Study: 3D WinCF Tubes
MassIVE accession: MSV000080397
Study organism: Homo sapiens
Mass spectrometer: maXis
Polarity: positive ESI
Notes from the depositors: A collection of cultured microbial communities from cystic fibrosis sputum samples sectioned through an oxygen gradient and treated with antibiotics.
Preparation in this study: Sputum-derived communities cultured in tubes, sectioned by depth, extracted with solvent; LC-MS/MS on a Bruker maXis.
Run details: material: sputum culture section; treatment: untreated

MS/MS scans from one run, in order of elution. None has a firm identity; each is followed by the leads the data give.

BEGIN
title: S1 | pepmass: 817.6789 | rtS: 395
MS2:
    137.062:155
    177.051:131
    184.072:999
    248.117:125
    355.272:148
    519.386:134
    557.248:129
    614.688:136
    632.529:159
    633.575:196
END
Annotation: Likely the lipid PC O-38:2 (C46H90NO7P, [M+NH4]+).

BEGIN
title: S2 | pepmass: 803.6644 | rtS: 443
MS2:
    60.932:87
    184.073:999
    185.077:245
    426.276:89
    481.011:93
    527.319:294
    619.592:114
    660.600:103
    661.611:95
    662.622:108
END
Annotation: Best ion formula, uncertain: C45H92N2O7P+.
Peak assignments: 662.622 C39H85NO4P+; 660.600 C39H83NO4P+

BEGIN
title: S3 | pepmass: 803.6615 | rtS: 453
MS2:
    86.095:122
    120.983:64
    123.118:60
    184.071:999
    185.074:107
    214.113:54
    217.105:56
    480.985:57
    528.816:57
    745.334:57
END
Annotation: Best ion formula, uncertain: C45H92N2O7P+.
Peak assignments: 123.118 C9H15+; 86.095 C5H12N+

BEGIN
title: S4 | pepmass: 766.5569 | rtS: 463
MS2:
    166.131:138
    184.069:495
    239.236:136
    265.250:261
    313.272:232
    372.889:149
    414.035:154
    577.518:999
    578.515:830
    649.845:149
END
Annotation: Best ion formula, uncertain: C40H81NO10P+. Class: Glycerophospholipids.
Peak assignments: 578.515 C36H68NO4+; 577.518 C37H69O4+; 313.272 C19H37O3+; 265.250 C18H33O+; 239.236 C16H31O+

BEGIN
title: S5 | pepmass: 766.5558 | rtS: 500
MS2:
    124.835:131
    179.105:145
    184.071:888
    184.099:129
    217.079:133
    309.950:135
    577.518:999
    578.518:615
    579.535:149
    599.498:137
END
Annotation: Best ion formula, uncertain: C40H81NO10P+. Class: Glycerophospholipids.
Peak assignments: 579.535 C37H71O4+; 577.518 C37H69O4+; 179.105 C11H15O2+

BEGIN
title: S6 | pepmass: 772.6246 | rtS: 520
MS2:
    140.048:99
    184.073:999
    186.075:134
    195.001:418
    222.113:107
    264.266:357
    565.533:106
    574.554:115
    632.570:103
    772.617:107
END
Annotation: Tentatively the lipid PC O-36:2 (C44H86NO7P, [M+H]+).
Peak assignments: 772.617 C44H87NO7P+ (precursor); 632.570 C37H79NO4P+; 574.554 C38H72NO2+; 264.266 C18H34N+; 222.113 C12H16NO3+; 140.048 C3H11NO3P+

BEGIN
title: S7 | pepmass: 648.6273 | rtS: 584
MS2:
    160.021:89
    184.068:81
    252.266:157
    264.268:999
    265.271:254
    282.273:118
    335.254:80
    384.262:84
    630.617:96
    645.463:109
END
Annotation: Likely the lipid Cer 42:2;O2 (C42H81NO3, [M+H]+).
Peak assignments: 630.617 C42H80NO2+ (H2O lost); 264.268 C18H34N+; 252.266 C17H34N+

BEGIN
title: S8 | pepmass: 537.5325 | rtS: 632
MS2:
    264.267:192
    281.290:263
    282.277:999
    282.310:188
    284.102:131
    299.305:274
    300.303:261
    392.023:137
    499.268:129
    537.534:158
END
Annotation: C34H69N2O2+; most likely C34H68N2O2 as [M+H]+. No structure assigned. This scan alone may not settle the call.
Chance of each structure for C34H68N2O2 [M+H]+: N-[2-(hexadecanoylamino)ethyl]hexadecanamide, CCCCCCCCCCCCCCCC(=O)NCCNC(=O)CCCCCCCCCCCCCCC (24%); 2-hexyl-N-[2-(2-hexyldecanoylamino)ethyl]decanamide, CCCCCCCCC(CCCCCC)C(=O)NCCNC(=O)C(CCCCCC)CCCCCCCC (3%); none of these (73%)
Peak assignments: 537.534 C34H69N2O2+ (precursor); 299.305 C18H39N2O+; 282.277 C18H36NO+; 264.267 C18H34N+

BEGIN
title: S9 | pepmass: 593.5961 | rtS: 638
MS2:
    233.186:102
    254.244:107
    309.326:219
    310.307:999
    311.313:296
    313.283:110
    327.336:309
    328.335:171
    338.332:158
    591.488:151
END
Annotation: C38H77N2O2+; most likely C38H76N2O2 as [M+H]+. No structure assigned.
Chance of each structure for C38H76N2O2 [M+H]+: CCCCCCCCCCCCCCCCCC(=O)NCCNC(=O)CCCCCCCCCCCCCCCCC (44%); CC(C)CCCCCCCCCCCCCCC(=O)NCCNC(=O)CCCCCCCCCCCCCCC(C)C (7%); none of these (49%)
Peak assignments: 327.336 C20H43N2O+; 313.283 C18H37N2O2+; 310.307 C20H40NO+; 309.326 C20H41N2+

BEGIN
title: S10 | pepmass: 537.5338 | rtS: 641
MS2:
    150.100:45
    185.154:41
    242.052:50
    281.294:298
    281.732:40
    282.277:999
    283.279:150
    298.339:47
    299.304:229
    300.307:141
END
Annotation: C34H69N2O2+; most likely C34H68N2O2 as [M+H]+. No structure assigned. This scan alone may not settle the call.
Chance of each structure for C34H68N2O2 [M+H]+: N-[2-(hexadecanoylamino)ethyl]hexadecanamide, CCCCCCCCCCCCCCCC(=O)NCCNC(=O)CCCCCCCCCCCCCCC (22%); 2-hexyl-N-[2-(2-hexyldecanoylamino)ethyl]decanamide, CCCCCCCCC(CCCCCC)C(=O)NCCNC(=O)C(CCCCCC)CCCCCCCC (3%); none of these (75%)
Peak assignments: 299.304 C18H39N2O+; 282.277 C18H36NO+; 281.294 C18H37N2+; 185.154 C11H21O2+

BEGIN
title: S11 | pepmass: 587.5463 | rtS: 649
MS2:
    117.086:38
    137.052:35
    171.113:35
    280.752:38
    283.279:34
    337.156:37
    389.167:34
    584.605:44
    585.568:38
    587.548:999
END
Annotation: Best ion formula, uncertain: C36H72N2NaO2+. Another ion of the same compound would help confirm this.

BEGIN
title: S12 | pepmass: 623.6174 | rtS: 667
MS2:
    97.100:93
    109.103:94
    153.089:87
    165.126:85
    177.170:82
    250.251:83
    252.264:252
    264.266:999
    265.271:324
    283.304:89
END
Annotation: By mass alone: 97.100 C7H13+.

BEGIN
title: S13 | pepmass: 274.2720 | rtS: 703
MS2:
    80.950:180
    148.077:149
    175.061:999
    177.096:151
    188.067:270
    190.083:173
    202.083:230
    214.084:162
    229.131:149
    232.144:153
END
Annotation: Unknown.

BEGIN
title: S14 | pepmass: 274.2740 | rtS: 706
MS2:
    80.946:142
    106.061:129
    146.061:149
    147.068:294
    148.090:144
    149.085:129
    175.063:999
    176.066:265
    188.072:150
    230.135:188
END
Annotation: Best ion formula, uncertain: C16H36NO2+. Much of the strong signal is not assigned to this ion.

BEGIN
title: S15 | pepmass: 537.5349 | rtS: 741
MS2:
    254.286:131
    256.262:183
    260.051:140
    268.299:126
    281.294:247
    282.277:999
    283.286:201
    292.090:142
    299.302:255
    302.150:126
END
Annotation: Best ion formula, uncertain: C34H69N2O2+.
Chance of each structure for C34H68N2O2 [M+H]+: N-[2-(hexadecanoylamino)ethyl]hexadecanamide, CCCCCCCCCCCCCCCC(=O)NCCNC(=O)CCCCCCCCCCCCCCC (38%); none of these (62%)
Peak assignments: 299.302 C18H39N2O+; 282.277 C18H36NO+; 281.294 C18H37N2+; 268.299 C18H38N+; 256.262 C16H34NO+

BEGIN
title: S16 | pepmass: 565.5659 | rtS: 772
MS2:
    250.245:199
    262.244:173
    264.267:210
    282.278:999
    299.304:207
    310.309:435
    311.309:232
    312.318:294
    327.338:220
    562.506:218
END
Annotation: Best ion formula, uncertain: C36H73N2O2+. The call may need more than this one scan. Much of the strong signal is not assigned to this ion.

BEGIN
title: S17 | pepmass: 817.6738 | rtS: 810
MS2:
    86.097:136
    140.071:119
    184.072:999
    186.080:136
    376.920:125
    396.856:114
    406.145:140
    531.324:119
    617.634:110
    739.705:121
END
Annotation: Tentatively the lipid PC O-38:2 (C46H90NO7P, [M+NH4]+). This scan alone may not settle the call.
Peak assignments: 617.634 C41H81N2O+; 140.071 C7H10NO2+; 86.097 C5H12N+
